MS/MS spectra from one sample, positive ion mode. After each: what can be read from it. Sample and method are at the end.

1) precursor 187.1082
Masse 70.065, Int. 109 "C4H8N+ (loss of C4H7NO3)"
Masse 116.071, Int. 999 "C5H10NO2+ (loss of C3H5NO)"
Masse 187.108, Int. 162 "C8H15N2O3+ (precursor)"
C8H15N2O3+; most likely C8H14N2O3 as [M+H]+. No structure assigned. Likely class: Carboxylic acids and derivatives. (p = 0.89). Eluted at 497 s. CE 30.
Chance of each structure for C8H14N2O3 [M+H]+: Alanyl-proline, CC(N)C(=O)N1CCCC1C(=O)O, p=14%; 1-[2-(methylamino)acetyl]pyrrolidine-2-carboxylic acid, CNCC(=O)N1CCCC1C(=O)O, p=4%; other, p=82%

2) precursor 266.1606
Masse 87.044, Int. 14 "C4H7O2+ (loss of C7H17NO4)"
Masse 104.107, Int. 161 "C5H14NO+ (loss of C6H10O5)"
Masse 207.065, Int. 15
Masse 249.047, Int. 28
Masse 266.161, Int. 999 "C11H24NO6+ (precursor)"
C11H24NO6+; most likely C11H24NO6 as [M]+. No structure assigned. (p = 0.86). Eluted at 497 s. CE 30.
Chance of each structure: C[N+](C)(C)CCOC1OC(CO)C(O)C(O)C1O as [M]+, p=46%; 5-aminopentyl beta-mannopyranoside, NCCCCCOC1OC(CO)C(O)C(O)C1O as [M+H]+, p=9%; C[N+](C)(C)CCOCC1OC(O)C(O)C(O)C1O as [M]+, p=4%; other, p=41%

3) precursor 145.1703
Masse 58.065, Int. 574 "C3H8N+ (loss of C5H13N)"
Masse 62.929, Int. 128
Masse 72.081, Int. 49 "C4H10N+ (loss of C4H11N)"
Masse 100.112, Int. 695 "C6H14N+ (loss of C2H7N)"
Masse 121.967, Int. 999
Masse 145.170, Int. 68 "C8H21N2+ (precursor)"
Ion formula probably C8H21N2+. (p = 0.71). Eluted at 498 s. CE 30.
Chance of each structure for C8H20N2 [M+H]+: 1-N,1-N,3-N,3-N-tetramethylbutane-1,3-diamine, CC(CCN(C)C)N(C)C, p=10%; N',N'-dimethylhexane-1,6-diamine, CN(C)CCCCCCN, p=7%; N,N'-diethylbutane-1,4-diamine, CCNCCCCNCC, p=4%; other, p=79%

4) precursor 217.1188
Masse 70.065, Int. 88 "C4H8N+ (loss of C5H9NO4)"
Masse 74.060, Int. 326 "C3H8NO+ (loss of C6H9NO3)"
Masse 95.049, Int. 78 "C6H7O+ (loss of C3H10N2O3)"
Masse 96.053, Int. 125
Masse 116.071, Int. 999 "C5H10NO2+ (loss of C4H7NO2)"
Masse 142.996, Int. 196
Masse 144.000, Int. 291
Masse 160.023, Int. 131
Masse 161.026, Int. 188
Masse 199.109, Int. 79 "C9H15N2O3+ (loss of H2O)"
Masse 217.119, Int. 263 "C9H17N2O4+ (precursor)"
[M+H]+ of C9H16N2O4; a weak lead is H-thr-pro-oh, CC(O)C(N)C(=O)N1CCCC1C(=O)O or something close to it. Likely class: Carboxylic acids and derivatives. (p = 0.64). Eluted at 498 s. CE 30.
Chance of each structure for C9H16N2O4 [M+H]+: H-thr-pro-oh, CC(O)C(N)C(=O)N1CCCC1C(=O)O, p=64%; other, p=36%

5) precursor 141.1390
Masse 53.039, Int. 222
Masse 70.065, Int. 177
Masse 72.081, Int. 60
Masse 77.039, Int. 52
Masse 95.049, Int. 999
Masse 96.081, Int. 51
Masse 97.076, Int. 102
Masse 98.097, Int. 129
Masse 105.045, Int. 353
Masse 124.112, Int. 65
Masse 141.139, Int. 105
C8H17N2+; most likely C8H16N2 as [M+H]+. No structure assigned. Much of the strong signal is not assigned to this ion. The spectrum may be mixed. Eluted at 499 s. CE 30.

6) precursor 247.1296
Masse 72.081, Int. 458 "C4H10N+ (loss of C6H9NO5)"
Masse 84.045, Int. 385 "C4H6NO+ (loss of C6H13NO4)"
Masse 86.097, Int. 291 "C5H12N+ (loss of C5H7NO5)"
Masse 88.040, Int. 90 "C3H6NO2+ (loss of C7H13NO3)"
Masse 102.055, Int. 72 "C4H8NO2+ (loss of C6H11NO3)"
Masse 118.087, Int. 430 "C5H12NO2+ (loss of C5H7NO3)"
Masse 124.088, Int. 506
Masse 132.102, Int. 267 "C6H14NO2+ (loss of C4H5NO3)"
Masse 178.946, Int. 85
Masse 183.113, Int. 999 "C9H15N2O2+ (loss of CH2O2 + H2O)"
Masse 201.125, Int. 283 "C9H17N2O3+ (loss of CH2O2)"
Masse 201.799, Int. 65
Masse 229.119, Int. 860 "C10H17N2O4+ (loss of H2O)"
Masse 247.131, Int. 97 "C10H19N2O5+ (precursor)"
[M+H]+ of C10H18N2O5; a weak lead is H-glu-val-oh, CC(C)C(NC(=O)C(N)CCC(=O)O)C(=O)O or something close to it. Likely class: Carboxylic acids and derivatives. (p = 0.51). Eluted at 499 s. CE 30.
Chance of each structure for C10H18N2O5 [M+H]+: H-glu-val-oh, CC(C)C(NC(=O)C(N)CCC(=O)O)C(=O)O, p=51%; gamma-glutamylvaline, CC(C)C(NC(=O)CCC(N)C(=O)O)C(=O)O, p=8%; other, p=41%

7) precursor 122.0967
Masse 53.898, Int. 5
Masse 79.054, Int. 7 "C6H7+ (loss of C2H5N)"
Masse 122.097, Int. 999 "C8H12N+ (precursor)"
Composition C8H12N+; not identified further. This scan alone may not settle the call. (p = 0.98). Eluted at 500 s. CE 30.

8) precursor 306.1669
Masse 60.045, Int. 81 "C2H6NO+"
Masse 86.097, Int. 275 "C5H12N+"
Masse 87.055, Int. 79 "C3H7N2O+"
Masse 116.071, Int. 66 "C5H10NO2+ (loss of C7H14N2O4)"
Masse 143.082, Int. 43 "C6H11N2O2+ (loss of C6H13NO4)"
Masse 161.092, Int. 72 "C6H13N2O3+ (loss of C6H11NO3)"
Masse 173.129, Int. 999 "C8H17N2O2+ (loss of C4H7NO4)"
Masse 189.088, Int. 89 "C7H13N2O4+ (loss of C5H11NO2)"
Masse 201.124, Int. 272 "C9H17N2O3+ (loss of C3H7NO3)"
Masse 219.135, Int. 46 "C9H19N2O4+ (loss of C3H5NO2)"
Masse 288.158, Int. 63
[M+H]+ of C12H23N3O6; a weak lead is Ser-Thr-Val, CC(C)C(NC(=O)C(NC(=O)C(N)CO)C(C)O)C(=O)O or something close to it. (p = 0.51). Eluted at 501 s. CE 30.
Chance of each structure for C12H23N3O6 [M+H]+: Ser-Thr-Val, CC(C)C(NC(=O)C(NC(=O)C(N)CO)C(C)O)C(=O)O, p=36%; other, p=64%

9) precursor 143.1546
Masse 70.886, Int. 122
Masse 72.081, Int. 253 "C4H10N+ (loss of C4H9N)"
Masse 95.049, Int. 275
Masse 100.112, Int. 999 "C6H14N+ (loss of C2H5N)"
Masse 105.045, Int. 150
Masse 125.108, Int. 137
Composition C8H19N2+; not identified further. This scan alone may not settle the call. (p = 0.97). Eluted at 501 s. CE 30.

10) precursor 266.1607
Masse 84.081, Int. 11 "C5H10N+ (loss of C6H14O6)"
Masse 104.107, Int. 229 "C5H14NO+ (loss of C6H10O5)"
Masse 238.107, Int. 11
Masse 266.161, Int. 999 "C11H24NO6+ (precursor)"
Ion formula probably C11H24NO6+. (p = 0.77). Eluted at 501 s. CE 30.

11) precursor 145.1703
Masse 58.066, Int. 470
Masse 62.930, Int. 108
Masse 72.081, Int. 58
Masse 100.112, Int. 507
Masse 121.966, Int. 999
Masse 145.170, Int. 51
C8H21N2+; most likely C8H20N2 as [M+H]+. No structure assigned. Much of the strong signal is not assigned to this ion. Eluted at 502 s. CE 30.

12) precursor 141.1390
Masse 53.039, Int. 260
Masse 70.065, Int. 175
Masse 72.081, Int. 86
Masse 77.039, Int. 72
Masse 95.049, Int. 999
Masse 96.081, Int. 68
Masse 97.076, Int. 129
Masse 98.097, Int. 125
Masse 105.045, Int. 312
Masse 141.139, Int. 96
C8H17N2+; most likely C8H16N2 as [M+H]+. No structure assigned. Much of the strong signal is not assigned to this ion. The spectrum may be mixed. Eluted at 503 s. CE 30.

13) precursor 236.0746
Masse 72.081, Int. 368 "C4H10N+ (loss of C8H4O2S)"
Masse 81.033, Int. 70 "C5H5O+ (loss of C7H9NOS)"
Masse 91.069, Int. 51
Masse 141.000, Int. 224 "C6H5O2S+ (loss of C6H9N)"
Masse 165.103, Int. 484
Masse 202.082, Int. 64
Masse 219.048, Int. 999 "C12H11O2S+ (loss of NH3)"
Ion formula probably C12H14NO2S+. (p = 0.71). Eluted at 504 s. CE 30.

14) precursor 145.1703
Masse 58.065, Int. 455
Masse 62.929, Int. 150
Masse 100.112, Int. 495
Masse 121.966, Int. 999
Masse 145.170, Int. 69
Ion formula probably C8H21N2+. Much of the strong signal is not assigned to this ion. Eluted at 505 s. CE 30.

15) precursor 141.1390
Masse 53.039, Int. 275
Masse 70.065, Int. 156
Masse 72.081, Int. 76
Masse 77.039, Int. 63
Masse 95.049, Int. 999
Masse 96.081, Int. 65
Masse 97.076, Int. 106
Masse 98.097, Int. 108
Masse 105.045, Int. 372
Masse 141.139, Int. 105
C8H17N2+; most likely C8H16N2 as [M+H]+. No structure assigned. Much of the strong signal is not assigned to this ion. The spectrum may be mixed. Eluted at 506 s. CE 30.

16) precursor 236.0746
Masse 66.938, Int. 51
Masse 72.081, Int. 88 "C4H10N+ (loss of C8H4O2S)"
Masse 141.001, Int. 209 "C6H5O2S+ (loss of C6H9N)"
Masse 165.103, Int. 123
Masse 219.048, Int. 999 "C12H11O2S+ (loss of NH3)"
Ion formula probably C12H14NO2S+. (p = 0.88). Eluted at 508 s. CE 30.

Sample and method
Species: Homo sapiens
Mass spectrometer: Thermo Q Exactive Plus Orbitrap
This injection: material: jejunum lumen supernatant; method: HILIC, positive mode; time: time point 15; factor: Time point 15
Study: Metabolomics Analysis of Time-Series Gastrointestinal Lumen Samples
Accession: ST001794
